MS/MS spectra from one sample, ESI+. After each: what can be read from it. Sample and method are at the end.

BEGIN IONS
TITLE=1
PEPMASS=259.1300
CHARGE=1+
95.0855 100 C7H11+
105.0335 24 C7H5O+
165.0545 14 C9H9O3+ (C7H10 lost)
213.1278 4 C15H17O+ (CH2O2 lost)
241.1230 5 C16H17O2+ (H2O lost)
259.1337 10 C16H19O3+ (precursor)
END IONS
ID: Tentative composition C16H19O3+. Estimated probability 0.79. Observed at 5.6 min.

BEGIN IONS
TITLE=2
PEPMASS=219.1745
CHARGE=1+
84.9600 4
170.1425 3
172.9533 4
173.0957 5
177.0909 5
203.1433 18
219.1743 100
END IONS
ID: Tentative composition C15H23O+. Observed at 4.1 min.

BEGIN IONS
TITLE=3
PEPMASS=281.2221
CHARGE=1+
109.0760 7 C6H9N2+
151.0862 36 C8H11N2O+
169.0971 100 C8H13N2O2+
242.9563 4
281.2234 56 C16H29N2O2+ (precursor)
END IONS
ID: Likely formula C16H28N2O2 ([M+H]+, ion C16H29N2O2+). Estimated probability 0.82. Observed at 4.6 min.

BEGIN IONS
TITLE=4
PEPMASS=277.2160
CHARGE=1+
67.0546 28 C5H7+
79.0544 21 C6H7+
81.0701 24 C6H9+
91.0541 13 C7H7+
93.0699 55 C7H9+
95.0857 27 C7H11+
107.0855 28 C8H11+
133.1012 13 C10H13+
135.1168 26 C10H15+
277.2158 100 C18H29O2+ (precursor)
END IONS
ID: Likely the lipid FA 18:3;O (C18H30O3, [M+H-H2O]+). Estimated probability 0.71. Observed at 4.4 min.

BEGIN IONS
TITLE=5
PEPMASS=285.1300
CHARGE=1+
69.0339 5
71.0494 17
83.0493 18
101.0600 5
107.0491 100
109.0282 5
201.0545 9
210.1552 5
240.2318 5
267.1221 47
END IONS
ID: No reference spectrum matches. No confident formula. Fragments with one fitting formula: 107.0491 C7H7O+, 101.0600 C5H9O2+, 83.0493 C5H7O+, 71.0494 C4H7O+, 69.0339 C4H5O+. Observed at 5.3 min.

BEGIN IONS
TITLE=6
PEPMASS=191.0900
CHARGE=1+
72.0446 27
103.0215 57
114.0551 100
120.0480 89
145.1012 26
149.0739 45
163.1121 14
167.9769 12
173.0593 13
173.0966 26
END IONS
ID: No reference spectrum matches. No confident formula. Fragments with one fitting formula: 145.1012 C11H13+, 114.0551 C5H8NO2+, 72.0446 C3H6NO+. Observed at 2.5 min.

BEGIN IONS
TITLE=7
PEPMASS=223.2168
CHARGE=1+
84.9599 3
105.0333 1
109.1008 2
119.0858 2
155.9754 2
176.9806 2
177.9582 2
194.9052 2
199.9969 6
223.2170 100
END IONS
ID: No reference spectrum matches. No confident formula. Fragments with one fitting formula: 109.1008 C8H13+. Observed at 4.7 min.

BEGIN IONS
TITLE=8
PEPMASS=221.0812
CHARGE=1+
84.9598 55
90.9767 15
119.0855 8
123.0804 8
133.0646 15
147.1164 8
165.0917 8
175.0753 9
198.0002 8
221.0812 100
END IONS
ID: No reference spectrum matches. No confident formula. Mass differences fit CH2O2 to 175.0753. Fragments with one fitting formula: 165.0917 C10H13O2+, 123.0804 C8H11O+, 119.0855 C9H11+. Observed at 4.0 min.

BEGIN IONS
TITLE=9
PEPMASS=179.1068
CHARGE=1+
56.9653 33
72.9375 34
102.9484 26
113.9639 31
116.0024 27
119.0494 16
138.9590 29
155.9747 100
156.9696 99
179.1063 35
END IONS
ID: Tentative composition C11H15O2+. This spectrum alone may not be enough to confirm it. Much of the strong signal is not assigned to this ion. Observed at 5.8 min.

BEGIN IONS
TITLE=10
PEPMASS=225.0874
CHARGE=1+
109.0653 4 C7H9O+
123.0443 12 C7H7O2+
126.0548 16 C6H8NO2+ (C4H5NO2 lost)
138.0551 6 C7H8NO2+ (C3H5NO2 lost)
139.0386 5 C7H7O3+ (C3H6N2O lost)
165.0544 6 C9H9O3+ (CH4N2O lost)
167.0583 11 C8H9NO3+•
179.0707 4
183.0766 100 C8H11N2O3+ (C2H2O lost)
END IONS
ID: Likely formula C10H12N2O4 ([M+H]+, ion C10H13N2O4+). Estimated probability 0.85. Observed at 2.7 min.

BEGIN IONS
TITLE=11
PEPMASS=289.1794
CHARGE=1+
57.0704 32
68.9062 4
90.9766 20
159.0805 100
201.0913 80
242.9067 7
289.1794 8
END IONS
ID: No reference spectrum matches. Formula candidates: C18H25O3+ 0.74. Assuming C18H25O3+: fragments: 201.0913 C13H13O2+, 159.0805 C11H11O+, 57.0704 C4H9+. Observed at 6.0 min.

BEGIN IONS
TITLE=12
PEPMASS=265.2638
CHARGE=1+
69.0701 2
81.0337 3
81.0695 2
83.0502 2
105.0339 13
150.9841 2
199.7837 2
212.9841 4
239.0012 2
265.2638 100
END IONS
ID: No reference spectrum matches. No confident formula. Fragments with one fitting formula: 81.0695 C6H9+, 69.0701 C5H9+. Observed at 5.8 min.

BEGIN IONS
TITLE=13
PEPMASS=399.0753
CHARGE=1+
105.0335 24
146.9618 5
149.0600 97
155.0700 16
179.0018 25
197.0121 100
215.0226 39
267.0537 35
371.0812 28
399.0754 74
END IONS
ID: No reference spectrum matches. Formula candidates: C22H17NaO4P+ 0.10. Mass differences fit CO to 371.0812. Observed at 5.8 min.

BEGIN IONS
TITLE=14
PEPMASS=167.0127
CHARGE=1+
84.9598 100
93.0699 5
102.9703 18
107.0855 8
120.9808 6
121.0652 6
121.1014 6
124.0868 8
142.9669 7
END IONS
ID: Probably not a sample metabolite as such: calcium adduct ion, CaC5H7N2O2+. Estimated probability 0.86. Observed at 2.8 min.

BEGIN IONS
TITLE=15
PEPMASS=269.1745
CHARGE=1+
57.0704 13 C4H9+
95.0856 7 C7H11+
109.1013 18 C8H13+
135.0806 15 C9H11O+
137.0962 14 C9H13O+
139.0759 6 C8H11O2+
149.1329 14 C11H17+
151.1483 8 C11H19+
195.1383 100 C12H19O2+ (C3H6O2 lost)
269.1757 6 C15H25O4+ (precursor)
END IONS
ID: Likely formula C15H24O4 ([M+H]+, ion C15H25O4+). Estimated probability 0.84. Observed at 5.6 min.

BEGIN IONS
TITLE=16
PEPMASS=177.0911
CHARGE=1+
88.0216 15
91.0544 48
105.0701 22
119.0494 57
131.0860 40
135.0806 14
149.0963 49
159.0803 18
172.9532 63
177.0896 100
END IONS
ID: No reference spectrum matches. No confident formula. Mass differences fit H2O to 159.0803, CO to 149.0963, C2H2O to 135.0806, CH2O2 to 131.0860. Fragments with one fitting formula: 149.0963 C10H13O+, 135.0806 C9H11O+, 131.0860 C10H11+, 105.0701 C8H9+, 91.0544 C7H7+. Observed at 2.6 min.

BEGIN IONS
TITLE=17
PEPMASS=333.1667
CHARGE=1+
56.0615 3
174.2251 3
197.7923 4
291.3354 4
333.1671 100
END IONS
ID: Tentative composition C17H26NaO5+. Another ion of the same compound would help confirm this. Observed at 5.2 min.

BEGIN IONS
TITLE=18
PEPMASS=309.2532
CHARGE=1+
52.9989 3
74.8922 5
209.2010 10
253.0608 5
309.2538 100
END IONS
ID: Likely formula C18H32N2O2 ([M+H]+, ion C18H33N2O2+). Observed at 4.4 min.

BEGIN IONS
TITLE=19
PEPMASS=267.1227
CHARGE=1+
57.0703 8 C4H9+
58.8884 6
70.9090 5
71.0494 12 C4H7O+
83.0493 14 C5H7O+
98.9844 34
107.0492 100 C7H7O+
267.1220 60 C14H19O5+ (precursor)
END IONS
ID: The ion is C14H19O5+. A better scan would help confirm this. Estimated probability 0.97. Observed at 6.1 min.

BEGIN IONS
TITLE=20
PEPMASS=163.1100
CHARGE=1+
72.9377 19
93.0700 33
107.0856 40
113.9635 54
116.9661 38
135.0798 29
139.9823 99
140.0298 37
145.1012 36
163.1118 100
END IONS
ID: Likely formula C11H14O ([M+H]+, ion C11H15O+). Observed at 3.9 min.

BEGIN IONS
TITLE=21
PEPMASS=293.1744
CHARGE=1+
57.0704 25 C4H9+
111.0441 14 C6H7O2+
153.0550 19 C8H9O3+
181.0496 33 C9H9O4+
191.1066 29 C12H15O2+
209.1172 79 C12H17O3+ (C5H8O lost)
210.1208 6
219.1008 6 C13H15O3+ (C4H10O lost)
237.1124 100 C13H17O4+ (C4H8 lost)
238.1161 5
END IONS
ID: Likely formula C17H24O4 ([M+H]+, ion C17H25O4+). Estimated probability 0.81. Observed at 6.0 min.

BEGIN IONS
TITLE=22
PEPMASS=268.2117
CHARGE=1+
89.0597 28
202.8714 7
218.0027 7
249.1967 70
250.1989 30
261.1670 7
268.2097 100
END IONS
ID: Tentative composition C12H30NO5+. Another ion of the same compound would help confirm this. Observed at 3.5 min.

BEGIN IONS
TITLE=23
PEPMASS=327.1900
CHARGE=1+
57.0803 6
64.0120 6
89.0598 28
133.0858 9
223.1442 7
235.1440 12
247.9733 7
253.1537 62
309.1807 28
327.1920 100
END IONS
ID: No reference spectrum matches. No confident formula. Mass differences fit H2O to 309.1807. Fragments with one fitting formula: 133.0858 C6H13O3+, 89.0598 C4H9O2+. Observed at 2.4 min.

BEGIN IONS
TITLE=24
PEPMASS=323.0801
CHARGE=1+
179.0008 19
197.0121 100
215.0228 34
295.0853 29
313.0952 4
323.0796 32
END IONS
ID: Reads as metal adduct ion. Estimated probability 0.71. Observed at 4.3 min.

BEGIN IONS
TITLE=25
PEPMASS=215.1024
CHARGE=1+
72.0811 100 C4H10N+
84.9598 24
88.0393 20 C3H6NO2+
127.0866 31 C6H11N2O+ (C3H4O3 lost)
142.0863 44 C7H12NO2+ (C2H3NO2 lost)
158.9280 14
169.0973 11 C8H13N2O2+ (CH2O2 lost)
176.9383 23
187.1078 76 C8H15N2O3+ (CO lost)
204.9337 11
END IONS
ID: Likely formula C9H14N2O4 ([M+H]+, ion C9H15N2O4+). Estimated probability 0.76. Observed at 3.2 min.
Candidates, with the chance of each: Cairomycin A, CC(C)C1NC(=O)C(CC(=O)O)NC1=O as [M+H]+, p=0.06 | Aspartyl-Valine, CC(C)C(NC(=O)C(N)CC(=O)O)C(=O)O as [M+H-H2O]+, p=0.06 | not listed, p=0.88

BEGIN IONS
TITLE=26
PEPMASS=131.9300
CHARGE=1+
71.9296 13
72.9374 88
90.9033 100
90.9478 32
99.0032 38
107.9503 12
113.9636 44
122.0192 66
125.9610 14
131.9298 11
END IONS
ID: Reads as inorganic or metal-containing ion. Estimated probability 0.80. Observed at 4.8 min.

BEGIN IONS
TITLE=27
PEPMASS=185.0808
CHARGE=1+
59.0496 90 C3H7O+
81.0338 37 C5H5O+
84.9599 100
97.0286 25 C5H5O2+ (C4H8O2 lost)
109.0285 43 C6H5O2+ (C3H8O2 lost)
111.0440 25 C6H7O2+ (C3H6O2 lost)
125.0598 26 C7H9O2+ (C2H4O2 lost)
127.0392 52 C6H7O3+ (C3H6O lost)
162.0074 31
185.0811 93 C9H13O4+ (precursor)
END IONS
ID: The ion is C9H13O4+. Estimated probability 1.00. Observed at 5.3 min.

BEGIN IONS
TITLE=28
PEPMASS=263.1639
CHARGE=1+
57.0704 7 C4H9+
84.9597 23
93.1263 5
122.0263 5
147.0807 31 C10H11O+
165.0908 6 C10H13O2+ (C6H10O lost)
200.8569 5
207.1024 30 C12H15O3+ (C4H8 lost)
240.9116 7
263.1642 100 C16H23O3+ (precursor)
END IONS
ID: Tentative composition C16H23O3+. Estimated probability 0.89. Observed at 5.3 min.
Candidates for C16H22O3 [M+H]+, with the chance of each: CC1(C)CCc2c(cc3c(c2O)CCC(C)(C)O3)O1, p=0.11 | 8-methoxy-2,2-dimethyl-7-(2-methylpropoxy)chromene, COc1c(OCC(C)C)ccc2c1OC(C)(C)C=C2, p=0.07 | 6-methoxy-2,2-dimethyl-7-(2-methylpropoxy)chromene, COc1cc2c(cc1OCC(C)C)OC(C)(C)C=C2, p=0.07 | not listed, p=0.75

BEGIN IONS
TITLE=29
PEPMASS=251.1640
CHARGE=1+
57.0704 68 C4H9+
84.9599 6
97.0644 4 C6H9O+
139.0391 15 C7H7O3+
161.1832 4
195.1017 94 C11H15O3+ (C4H8 lost)
196.1053 6
251.1642 100 C15H23O3+ (precursor)
END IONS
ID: Likely 3,5-Di-Tert-Butyl-4-Hydroxybenzoic Acid, CC(C)(C)c1cc(C(=O)O)cc(C(C)(C)C)c1O (C15H22O3, [M+H]+). Class: Benzene and substituted derivatives. Estimated probability 0.70. Observed at 5.6 min.
Candidates for C15H22O3 [M+H]+, with the chance of each: 3,5-Di-Tert-Butyl-4-Hydroxybenzoic Acid, CC(C)(C)c1cc(C(=O)O)cc(C(C)(C)C)c1O, p=0.70 | not listed, p=0.30

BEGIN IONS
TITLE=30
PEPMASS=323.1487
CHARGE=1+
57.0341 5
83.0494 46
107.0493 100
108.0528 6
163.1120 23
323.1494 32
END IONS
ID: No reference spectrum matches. Formula candidates: C17H23O6+ 0.84. The first would be C17H22O6 as [M+H]+. Assuming C17H23O6+: fragment formulas: 163.1120 C11H15O+, 107.0493 C7H7O+, 83.0494 C5H7O+, 57.0341 C3H5O+. Observed at 6.1 min.

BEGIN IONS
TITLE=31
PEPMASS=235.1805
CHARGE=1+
84.9599 5
101.9116 3
109.0760 34 C6H9N2+
165.1390 19 C10H17N2+ (C4H6O lost)
189.1264 4
193.9303 5
217.0853 3
235.1812 100 C14H23N2O+ (precursor)
END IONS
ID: Likely formula C14H22N2O ([M+H]+, ion C14H23N2O+). Estimated probability 0.87. Observed at 2.6 min.

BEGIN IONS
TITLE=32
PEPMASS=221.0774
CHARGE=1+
60.0449 100 C2H6NO+
84.9599 29
90.9768 8
111.0807 5
134.0448 30 C4H8NO4+ (C3H5NO2 lost)
161.0963 6
166.8273 5
174.9853 6
175.1124 11
221.0787 29 C7H13N2O6+ (precursor)
END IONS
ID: Tentative composition C7H13N2O6+. Estimated probability 0.51. Observed at 3.2 min.
Candidates for C7H12N2O6 [M+H]+, with the chance of each: H-ser-asp-oh, NC(CO)C(=O)NC(CC(=O)O)C(=O)O, p=0.42 | not listed, p=0.58

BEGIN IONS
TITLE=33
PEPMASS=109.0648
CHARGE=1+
67.0546 13 C5H7+ (C2H2O lost)
79.0545 10 C6H7+ (CH2O lost)
81.0337 8 C5H5O+ (C2H4 lost)
81.0700 28 C6H9+ (CO lost)
87.0042 46
91.0543 15 C7H7+ (H2O lost)
94.0414 18 C6H6O+•
96.0093 6
107.0493 9
109.0649 100 C7H9O+ (precursor)
END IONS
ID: The ion is C7H9O+. Estimated probability 1.00. Observed at 3.8 min.

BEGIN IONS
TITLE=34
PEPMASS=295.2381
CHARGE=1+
59.9093 1
96.9845 2
155.9420 2
157.8925 2
221.1652 21 C13H21N2O+ (C4H10O lost)
222.0195 2
239.1755 4 C13H23N2O2+ (C4H8 lost)
295.2378 100 C17H31N2O2+ (precursor)
END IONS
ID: Likely formula C17H30N2O2 ([M+H]+, ion C17H31N2O2+). Estimated probability 0.74. Observed at 4.5 min.

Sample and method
Mass spectrometer: Q Exactive
This injection: run type: blank
Title: SEED - Saliva Dataset
